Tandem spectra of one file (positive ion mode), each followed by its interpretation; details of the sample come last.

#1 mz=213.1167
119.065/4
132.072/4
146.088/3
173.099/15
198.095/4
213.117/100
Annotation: Tentative formulas, best first: C9H17N4S+ (100% of fragment height). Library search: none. tR 733 s.

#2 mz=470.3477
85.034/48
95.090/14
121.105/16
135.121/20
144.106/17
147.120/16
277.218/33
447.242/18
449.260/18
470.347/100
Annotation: Formula: undetermined. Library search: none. tR 373 s.

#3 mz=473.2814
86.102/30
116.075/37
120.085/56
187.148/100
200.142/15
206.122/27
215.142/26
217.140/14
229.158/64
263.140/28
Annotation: C22H41N4O5S+; most likely C22H40N4O5S as [M+H]+. No structure assigned. This scan alone may not settle the call. tR 228 s.
Peak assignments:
- m/z 120.085 C5H14NS+
- m/z 187.148 C14H19+
- m/z 206.122 C9H20NO2S+
- m/z 215.142 C10H19N2O3+
- m/z 217.140 C10H21N2OS+
- m/z 229.158 C11H21N2O3+
- m/z 263.140 C14H19N2O3+

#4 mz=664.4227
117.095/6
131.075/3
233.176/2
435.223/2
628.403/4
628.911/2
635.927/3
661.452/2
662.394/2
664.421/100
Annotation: Mass differences fit 2 H2O to 628.403. Formula: undetermined. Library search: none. tR 450 s.

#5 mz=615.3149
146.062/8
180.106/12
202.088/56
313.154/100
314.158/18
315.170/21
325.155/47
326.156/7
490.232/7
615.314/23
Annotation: Tentatively Urobilinogen, CCC1=C(C)C(Cc2[nH]c(Cc3[nH]c(CC4NC(=O)C(C)=C4CC)c(C)c3CCC(=O)O)c(CCC(=O)O)c2C)NC1=O (C33H44N4O6, [M+Na]+). Likely class: Tetrapyrroles and derivatives. tR 334 s.
Structure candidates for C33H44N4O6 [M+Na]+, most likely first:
- Urobilinogen, CCC1=C(C)C(Cc2[nH]c(Cc3[nH]c(CC4NC(=O)C(C)=C4CC)c(C)c3CCC(=O)O)c(CCC(=O)O)c2C)NC1=O: 0.56
- CCC1=C(C)C(Cc2[nH]c(Cc3[nH]c(CC4NC(=O)C(CC)=C4C)c(C)c3CCC(=O)O)c(CCC(=O)O)c2C)NC1=O: 0.16
- other: 0.28
Peak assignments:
- m/z 146.062 C9H8NO+
- m/z 202.088 C12H12NO2+
- m/z 490.232 C26H33N3NaO5+
- m/z 615.314 precursor

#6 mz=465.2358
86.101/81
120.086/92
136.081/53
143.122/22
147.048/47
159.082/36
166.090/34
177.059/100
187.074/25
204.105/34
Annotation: Tentative composition C22H33N4O7+. This scan alone may not settle the call. tR 218 s.

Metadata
Organism or sample type: Mus musculus
Acquired on: impact
Preparation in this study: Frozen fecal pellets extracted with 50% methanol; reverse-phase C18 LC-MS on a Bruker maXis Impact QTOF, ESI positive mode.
Sample metadata: extract: 50% methanol; treatment: Trypanosoma cruzi infection (CL+Luc); latitude and longitude as deposited: 32.84 N, 117.26 W; method: LC-MS C18 positive ESI, maXis Impact; health: Chagas disease (infected); material: feces; infection phase: post; time: day 49 post-infection
Accession: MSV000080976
